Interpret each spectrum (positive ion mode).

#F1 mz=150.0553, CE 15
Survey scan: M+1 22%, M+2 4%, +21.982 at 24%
110.060:100 / 108.045:67 [C6H6NO+ (loss of C2H2O)] / 136.040:27 [C7H6NO2+ (loss of CH2)] / 122.022:22 / 135.057:13 / 111.065:9 / 122.061:8 [C7H8NO+ (loss of CO)] / 109.054:6 / 110.011:4 / 121.039:3
Ion formula probably C8H8NO2+. A better scan would help confirm this. Retention 1.4 min.
Ranked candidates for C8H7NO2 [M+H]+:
2H-oxepino[4,5-b][1,4]oxazine, C1=CC2=C(C=CO1)OCC=N2 0.13
1H-pyrido[2,1-c][1,4]oxazin-8-one, O=c1ccn2c(c1)COC=C2 0.10
4-hydroxy-5,6-dihydrocyclopenta[c]pyridin-7-one, O=C1CCc2c(O)cncc21 0.07
2-pyridin-1-ium-1-ylprop-2-enoate, C=C(C(=O)[O-])[n+]1ccccc1 0.04
none of these 0.66

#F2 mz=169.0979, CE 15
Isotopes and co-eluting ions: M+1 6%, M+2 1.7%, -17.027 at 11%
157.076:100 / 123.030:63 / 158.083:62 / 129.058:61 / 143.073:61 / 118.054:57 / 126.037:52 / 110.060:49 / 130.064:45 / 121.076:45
Formula: undetermined. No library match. Retention 1.9 min.

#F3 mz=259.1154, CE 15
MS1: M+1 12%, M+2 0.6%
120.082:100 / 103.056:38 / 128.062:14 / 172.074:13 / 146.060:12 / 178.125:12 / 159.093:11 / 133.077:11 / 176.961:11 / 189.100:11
Small ions: 120.082 C8H10N+. Formula: undetermined. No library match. Retention 2.2 min.

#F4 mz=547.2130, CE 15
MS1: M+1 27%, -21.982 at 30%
373.198:100 [C20H30NaO5+] / 217.160:29 [C15H21O+] / 118.973:19 [C4NaO3+] / 315.893:19 / 372.150:18 / 373.841:17 / 309.093:16 [C13H18NaO7+] / 352.112:16 / 299.137:15 / 256.994:15 [C9H5O9+]
Ion formula probably C26H36NaO11+. A better scan would help confirm this. Retention 3.3 min.

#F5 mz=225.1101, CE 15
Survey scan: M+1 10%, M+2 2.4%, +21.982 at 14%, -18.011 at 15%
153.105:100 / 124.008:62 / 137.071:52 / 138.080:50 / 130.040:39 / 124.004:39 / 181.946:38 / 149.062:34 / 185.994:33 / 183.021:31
Formula: undetermined. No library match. Retention 3.6 min.

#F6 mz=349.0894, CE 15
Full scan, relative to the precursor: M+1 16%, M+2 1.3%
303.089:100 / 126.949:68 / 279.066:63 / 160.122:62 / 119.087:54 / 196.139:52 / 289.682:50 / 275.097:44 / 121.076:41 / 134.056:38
Formula: undetermined. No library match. Retention 3.8 min.

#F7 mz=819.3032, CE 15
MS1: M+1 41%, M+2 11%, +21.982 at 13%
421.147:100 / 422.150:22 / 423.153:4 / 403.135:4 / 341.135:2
Ion formula probably C38H52NaO18+. This ion alone may not settle the call. Retention 3.8 min.

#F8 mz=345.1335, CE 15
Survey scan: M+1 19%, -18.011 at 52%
159.118:100 [C12H15+] / 117.070:29 [C9H9+] / 141.071:29 / 284.123:25 / 171.118:25 [C13H15+] / 284.130:23 / 115.055:22 [C9H7+] / 213.089:22 / 165.071:20 [C13H9+] / 155.085:20 [C12H11+]
Ion formula probably C19H21O6+. A better scan would help confirm this. Retention 3.9 min.

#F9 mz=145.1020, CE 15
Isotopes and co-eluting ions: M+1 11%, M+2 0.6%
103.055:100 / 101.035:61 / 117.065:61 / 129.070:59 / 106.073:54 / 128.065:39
Composition C11H13+; not identified further. A better scan would help confirm this. Retention 4.3 min.

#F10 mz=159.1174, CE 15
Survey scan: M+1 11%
115.054:100 [C9H7+ (loss of C3H8)] / 129.071:57 [C10H9+ (loss of C2H6)] / 117.068:23 / 129.078:18 / 116.058:15 / 126.033:13 / 117.075:10 / 128.064:10 / 127.055:10 / 159.117:7 [C12H15+ (precursor)]
Ion formula probably C12H15+. Retention 5.2 min.

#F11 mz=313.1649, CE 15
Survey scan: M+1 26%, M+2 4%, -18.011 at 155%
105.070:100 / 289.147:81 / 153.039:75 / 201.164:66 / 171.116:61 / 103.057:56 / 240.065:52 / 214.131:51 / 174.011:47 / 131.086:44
Ion formula probably C16H25O6+. This ion alone may not settle the call. Much of the strong signal is not assigned to this ion. Retention 5.8 min.

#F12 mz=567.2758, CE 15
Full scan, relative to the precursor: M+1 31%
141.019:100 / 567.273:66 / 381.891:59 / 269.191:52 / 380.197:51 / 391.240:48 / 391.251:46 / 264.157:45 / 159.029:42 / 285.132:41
Formula: undetermined. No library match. Retention 6.1 min.

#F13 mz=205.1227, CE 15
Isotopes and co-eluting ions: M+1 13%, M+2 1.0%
117.070:100 [C9H9+ (loss of C4H8O2)] / 107.050:72 [C7H7O+ (loss of C6H10O)] / 115.056:54 [C9H7+ (loss of C4H10O2)] / 119.085:27 [C9H11+ (loss of C4H6O2)] / 163.075:26 [C10H11O2+ (loss of C3H6)] / 131.086:22 [C10H11+ (loss of C3H6O2)] / 159.118:18 [C12H15+ (loss of CH2O2)] / 120.089:12 / 163.081:11 / 128.064:9
Tentatively 2-Hydroxyibuprofen, CC(C(=O)O)c1ccc(CC(C)(C)O)cc1 or a related isomer (C13H18O3, [M+H-H2O]+). Likely class: Phenylpropanoic acids. Retention 6.2 min.
Ranked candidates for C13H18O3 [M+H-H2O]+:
2-Hydroxyibuprofen, CC(C(=O)O)c1ccc(CC(C)(C)O)cc1 0.43
none of these 0.57

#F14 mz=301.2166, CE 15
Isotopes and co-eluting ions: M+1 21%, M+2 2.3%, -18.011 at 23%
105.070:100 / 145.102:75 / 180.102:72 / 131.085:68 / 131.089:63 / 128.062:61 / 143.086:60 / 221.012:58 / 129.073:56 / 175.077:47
Ion formula probably C20H29O2+. Much of the strong signal is not assigned to this ion. Retention 6.4 min.

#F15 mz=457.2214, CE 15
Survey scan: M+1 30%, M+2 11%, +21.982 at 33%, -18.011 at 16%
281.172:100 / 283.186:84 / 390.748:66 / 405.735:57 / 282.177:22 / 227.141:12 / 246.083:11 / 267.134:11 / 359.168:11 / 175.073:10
Formula: undetermined. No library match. Retention 6.6 min.

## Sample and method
Acquired on: Waters SYNAPT G2-S
